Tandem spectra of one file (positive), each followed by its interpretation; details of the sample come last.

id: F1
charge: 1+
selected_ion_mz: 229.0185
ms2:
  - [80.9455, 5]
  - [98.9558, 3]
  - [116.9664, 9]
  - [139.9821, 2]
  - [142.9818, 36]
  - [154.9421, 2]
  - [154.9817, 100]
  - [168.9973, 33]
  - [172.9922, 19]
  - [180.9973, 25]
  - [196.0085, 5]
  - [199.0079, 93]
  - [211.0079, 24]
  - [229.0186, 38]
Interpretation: Precursor loses H2O to 211.0079, CH2O to 199.0079, C2H4O2 to 168.9973. Observed at 206 s.

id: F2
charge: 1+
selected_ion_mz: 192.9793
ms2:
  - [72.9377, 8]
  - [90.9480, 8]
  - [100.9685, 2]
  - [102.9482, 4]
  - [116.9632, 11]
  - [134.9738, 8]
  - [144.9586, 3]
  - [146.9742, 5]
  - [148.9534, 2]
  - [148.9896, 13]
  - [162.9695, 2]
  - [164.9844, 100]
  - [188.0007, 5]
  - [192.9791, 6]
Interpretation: Likely inorganic or metal-containing ion. (p = 0.80). Observed at 207 s.

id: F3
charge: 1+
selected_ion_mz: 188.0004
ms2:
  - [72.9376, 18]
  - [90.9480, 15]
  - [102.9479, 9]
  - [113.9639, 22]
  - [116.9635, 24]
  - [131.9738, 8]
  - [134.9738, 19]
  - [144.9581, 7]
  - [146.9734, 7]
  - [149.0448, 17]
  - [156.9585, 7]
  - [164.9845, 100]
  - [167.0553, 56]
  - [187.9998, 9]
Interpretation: Likely inorganic or metal-containing ion. (p = 0.80). Observed at 208 s.

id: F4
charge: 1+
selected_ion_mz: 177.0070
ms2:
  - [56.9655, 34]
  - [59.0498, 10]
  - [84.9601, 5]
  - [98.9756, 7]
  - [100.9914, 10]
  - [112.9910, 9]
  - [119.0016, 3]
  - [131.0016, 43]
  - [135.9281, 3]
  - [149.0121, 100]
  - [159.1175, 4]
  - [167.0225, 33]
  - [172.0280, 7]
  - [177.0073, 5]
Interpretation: Reads as calcium adduct ion (CaC4H9O5+). (p = 0.97). Observed at 209 s.

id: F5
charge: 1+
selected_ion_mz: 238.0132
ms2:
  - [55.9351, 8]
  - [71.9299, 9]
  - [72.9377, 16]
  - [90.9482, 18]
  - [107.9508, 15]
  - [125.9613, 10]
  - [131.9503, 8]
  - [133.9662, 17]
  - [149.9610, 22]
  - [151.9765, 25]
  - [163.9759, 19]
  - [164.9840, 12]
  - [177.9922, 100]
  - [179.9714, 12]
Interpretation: Likely inorganic or metal-containing ion. (p = 0.80). Observed at 210 s.

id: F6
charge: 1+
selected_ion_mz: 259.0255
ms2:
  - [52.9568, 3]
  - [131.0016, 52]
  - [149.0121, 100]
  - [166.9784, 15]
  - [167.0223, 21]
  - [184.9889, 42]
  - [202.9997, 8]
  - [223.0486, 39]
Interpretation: Likely metal adduct ion. (p = 0.63). Observed at 210 s.

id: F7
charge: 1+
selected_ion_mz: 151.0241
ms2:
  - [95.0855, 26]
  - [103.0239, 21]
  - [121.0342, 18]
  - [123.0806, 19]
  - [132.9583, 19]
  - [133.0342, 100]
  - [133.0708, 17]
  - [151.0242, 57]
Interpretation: Not annotated. Observed at 210 s.

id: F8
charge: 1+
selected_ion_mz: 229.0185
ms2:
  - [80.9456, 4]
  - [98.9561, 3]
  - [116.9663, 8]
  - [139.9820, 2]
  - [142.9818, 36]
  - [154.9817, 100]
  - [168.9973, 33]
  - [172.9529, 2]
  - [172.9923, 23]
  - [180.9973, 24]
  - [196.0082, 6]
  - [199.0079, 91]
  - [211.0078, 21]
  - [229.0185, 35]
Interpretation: Precursor loses H2O to 211.0078, CH2O to 199.0079, C2H4O2 to 168.9973. Observed at 211 s.

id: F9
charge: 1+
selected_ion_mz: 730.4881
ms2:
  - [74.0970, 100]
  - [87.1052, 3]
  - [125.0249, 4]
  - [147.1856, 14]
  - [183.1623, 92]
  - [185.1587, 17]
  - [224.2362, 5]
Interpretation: Low-mass fragments fit 74.0970 C4H12N+. Tentative formulas, best first: C42H68NO9+ 0.37. Observed at 211 s.

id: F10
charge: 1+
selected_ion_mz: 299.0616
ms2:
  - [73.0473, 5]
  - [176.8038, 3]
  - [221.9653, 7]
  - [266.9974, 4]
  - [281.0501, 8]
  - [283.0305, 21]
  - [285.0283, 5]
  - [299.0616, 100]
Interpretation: Likely metal adduct ion. (p = 0.52). Observed at 212 s.

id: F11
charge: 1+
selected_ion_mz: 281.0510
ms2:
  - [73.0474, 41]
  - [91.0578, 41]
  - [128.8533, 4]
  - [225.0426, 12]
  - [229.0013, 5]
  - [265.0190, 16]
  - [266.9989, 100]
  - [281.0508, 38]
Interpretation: Likely siloxane background ion. (p = 0.95). Observed at 213 s.

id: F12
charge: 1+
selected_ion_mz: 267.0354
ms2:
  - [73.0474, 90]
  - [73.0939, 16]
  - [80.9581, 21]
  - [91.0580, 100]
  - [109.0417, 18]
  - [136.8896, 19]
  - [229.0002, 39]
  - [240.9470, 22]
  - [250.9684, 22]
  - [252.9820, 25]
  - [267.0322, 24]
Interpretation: Likely siloxane background ion. This scan alone may not settle the call. (p = 0.93). Observed at 213 s.

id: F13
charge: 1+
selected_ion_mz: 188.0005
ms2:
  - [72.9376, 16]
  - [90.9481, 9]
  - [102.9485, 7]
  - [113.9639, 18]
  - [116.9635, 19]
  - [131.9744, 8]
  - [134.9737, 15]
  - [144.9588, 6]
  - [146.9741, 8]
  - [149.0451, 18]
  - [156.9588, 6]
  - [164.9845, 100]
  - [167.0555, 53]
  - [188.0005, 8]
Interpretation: Likely inorganic or metal-containing ion. (p = 0.80). Observed at 214 s.

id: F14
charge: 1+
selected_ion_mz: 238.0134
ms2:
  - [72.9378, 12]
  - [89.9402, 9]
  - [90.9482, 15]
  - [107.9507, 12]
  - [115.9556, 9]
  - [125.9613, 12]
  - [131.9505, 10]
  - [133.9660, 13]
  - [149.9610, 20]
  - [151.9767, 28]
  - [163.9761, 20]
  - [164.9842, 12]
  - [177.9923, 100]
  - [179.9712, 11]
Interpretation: Likely inorganic or metal-containing ion. (p = 0.80). Observed at 215 s.

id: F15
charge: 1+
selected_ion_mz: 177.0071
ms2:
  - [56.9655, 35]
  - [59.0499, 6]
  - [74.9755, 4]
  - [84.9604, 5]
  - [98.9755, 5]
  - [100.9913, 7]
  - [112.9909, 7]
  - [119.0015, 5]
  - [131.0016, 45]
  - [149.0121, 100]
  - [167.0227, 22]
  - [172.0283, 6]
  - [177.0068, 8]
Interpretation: Reads as calcium adduct ion (CaC4H9O5+). (p = 0.97). Observed at 215 s.

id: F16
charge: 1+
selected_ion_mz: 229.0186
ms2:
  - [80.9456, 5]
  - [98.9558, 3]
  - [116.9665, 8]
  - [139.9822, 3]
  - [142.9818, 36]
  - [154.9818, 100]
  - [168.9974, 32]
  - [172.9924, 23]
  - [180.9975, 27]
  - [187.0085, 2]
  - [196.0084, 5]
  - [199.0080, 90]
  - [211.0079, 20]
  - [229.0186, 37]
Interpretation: Precursor loses H2O to 211.0079, CH2O to 199.0080, C2H4O2 to 168.9974. Observed at 216 s.

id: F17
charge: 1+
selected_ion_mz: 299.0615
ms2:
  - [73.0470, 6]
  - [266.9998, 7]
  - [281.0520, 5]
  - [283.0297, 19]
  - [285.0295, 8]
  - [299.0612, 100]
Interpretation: Likely metal adduct ion. (p = 0.52). Observed at 217 s.

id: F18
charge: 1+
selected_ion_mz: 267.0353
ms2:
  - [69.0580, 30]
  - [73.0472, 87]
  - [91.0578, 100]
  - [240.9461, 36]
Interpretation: Likely siloxane background ion. This scan alone may not settle the call. (p = 0.93). Observed at 219 s.

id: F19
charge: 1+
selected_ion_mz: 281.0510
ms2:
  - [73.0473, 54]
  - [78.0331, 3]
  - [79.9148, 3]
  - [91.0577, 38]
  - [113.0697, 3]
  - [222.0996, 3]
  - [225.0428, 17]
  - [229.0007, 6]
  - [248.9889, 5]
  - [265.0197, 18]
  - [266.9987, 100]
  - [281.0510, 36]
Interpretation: Likely siloxane background ion. (p = 0.95). Observed at 219 s.

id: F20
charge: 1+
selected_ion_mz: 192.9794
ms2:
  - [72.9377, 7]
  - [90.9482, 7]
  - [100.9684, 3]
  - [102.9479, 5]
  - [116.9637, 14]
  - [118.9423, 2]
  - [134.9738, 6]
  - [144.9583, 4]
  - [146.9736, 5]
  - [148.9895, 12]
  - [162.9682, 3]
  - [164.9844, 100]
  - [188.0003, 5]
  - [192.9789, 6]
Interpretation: Likely inorganic or metal-containing ion. (p = 0.80). Observed at 219 s.

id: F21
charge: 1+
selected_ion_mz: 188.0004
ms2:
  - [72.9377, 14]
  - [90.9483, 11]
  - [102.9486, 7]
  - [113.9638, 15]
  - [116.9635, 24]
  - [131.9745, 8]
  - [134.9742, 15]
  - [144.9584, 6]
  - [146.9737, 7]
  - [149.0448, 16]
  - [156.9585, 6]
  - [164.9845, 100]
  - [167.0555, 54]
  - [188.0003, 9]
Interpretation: Likely inorganic or metal-containing ion. (p = 0.80). Observed at 220 s.

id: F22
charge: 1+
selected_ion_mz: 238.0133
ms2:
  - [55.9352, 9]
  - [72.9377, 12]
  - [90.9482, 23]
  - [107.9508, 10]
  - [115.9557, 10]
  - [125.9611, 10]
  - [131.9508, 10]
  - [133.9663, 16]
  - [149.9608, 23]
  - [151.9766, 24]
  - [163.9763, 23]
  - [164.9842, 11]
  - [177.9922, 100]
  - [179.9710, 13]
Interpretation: Likely inorganic or metal-containing ion. (p = 0.80). Observed at 221 s.

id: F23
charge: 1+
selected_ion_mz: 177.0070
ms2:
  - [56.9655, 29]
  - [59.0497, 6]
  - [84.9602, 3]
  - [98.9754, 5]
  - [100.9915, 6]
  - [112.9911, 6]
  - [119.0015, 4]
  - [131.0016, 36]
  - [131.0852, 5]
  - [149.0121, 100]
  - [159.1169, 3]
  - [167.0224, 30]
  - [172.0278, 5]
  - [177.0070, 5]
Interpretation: Reads as calcium adduct ion (CaC4H9O5+). (p = 0.97). Observed at 221 s.

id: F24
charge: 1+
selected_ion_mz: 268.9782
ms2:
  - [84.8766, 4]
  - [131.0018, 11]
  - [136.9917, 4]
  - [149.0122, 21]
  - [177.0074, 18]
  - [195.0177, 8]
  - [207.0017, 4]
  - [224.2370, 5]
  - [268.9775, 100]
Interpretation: Likely siloxane background ion. This scan alone may not settle the call. (p = 0.93). Observed at 221 s.

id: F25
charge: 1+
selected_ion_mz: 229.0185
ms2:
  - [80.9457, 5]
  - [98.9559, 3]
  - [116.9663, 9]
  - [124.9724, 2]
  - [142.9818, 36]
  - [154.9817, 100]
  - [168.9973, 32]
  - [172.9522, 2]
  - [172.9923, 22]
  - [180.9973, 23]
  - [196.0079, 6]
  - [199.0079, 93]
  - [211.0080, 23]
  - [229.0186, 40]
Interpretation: Precursor loses H2O to 211.0080, CH2O to 199.0079, C2H4O2 to 168.9973. Observed at 221 s.

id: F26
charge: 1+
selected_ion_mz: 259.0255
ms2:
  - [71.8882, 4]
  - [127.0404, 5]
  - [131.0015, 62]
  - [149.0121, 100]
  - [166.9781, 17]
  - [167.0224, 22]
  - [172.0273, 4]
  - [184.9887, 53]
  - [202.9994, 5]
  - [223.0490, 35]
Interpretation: Likely metal adduct ion. (p = 0.63). Observed at 222 s.

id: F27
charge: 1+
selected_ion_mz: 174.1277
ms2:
  - [57.0340, 6]
  - [57.0707, 3, "C4H9+"]
  - [111.1175, 3]
  - [118.0650, 10, "C8H8N+ (loss of C4H8)"]
  - [132.0655, 11]
  - [132.0808, 25, "C9H10N+ (loss of C3H6)"]
  - [145.0884, 4, "C10H11N+•"]
  - [146.0812, 6]
  - [154.9344, 3]
  - [159.1044, 11, "C11H13N+•"]
  - [174.1277, 100, "precursor"]
Interpretation: Likely 2,2,4-Trimethyl-1,2-dihydroquinoline, CC1=CC(C)(C)Nc2ccccc21 (C12H15N, [M+H]+). (p = 0.82). Observed at 222 s.
Structure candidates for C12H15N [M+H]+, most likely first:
- 2,2,4-Trimethyl-1,2-dihydroquinoline, CC1=CC(C)(C)Nc2ccccc21: 0.82
- other: 0.18

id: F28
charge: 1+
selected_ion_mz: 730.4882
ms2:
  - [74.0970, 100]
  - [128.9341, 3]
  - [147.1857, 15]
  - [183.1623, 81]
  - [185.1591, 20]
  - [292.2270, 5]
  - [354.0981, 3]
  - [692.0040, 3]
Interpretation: Tentative formulas, best first: C42H68NO9+ 0.62. If right, neutral C42H67NO9, [M+H]+. Assuming C42H68NO9+: fragments: 292.2270 C18H30NO2+, 74.0970 C4H12N+. Observed at 222 s.

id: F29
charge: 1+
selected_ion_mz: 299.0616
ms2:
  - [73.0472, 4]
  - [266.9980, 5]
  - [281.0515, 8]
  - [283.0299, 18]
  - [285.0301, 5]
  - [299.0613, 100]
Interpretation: Likely metal adduct ion. (p = 0.52). Observed at 222 s.

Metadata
Acquired on: Q Exactive HF
Preparation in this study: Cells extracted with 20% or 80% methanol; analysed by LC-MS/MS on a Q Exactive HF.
Medium: LB
Extract: 20% methanol
Run type: medium control
Title: Non-targeted metabolomics of Escherichia coli and Synechococcus elongatus cell extract WT and deltacutA mutant
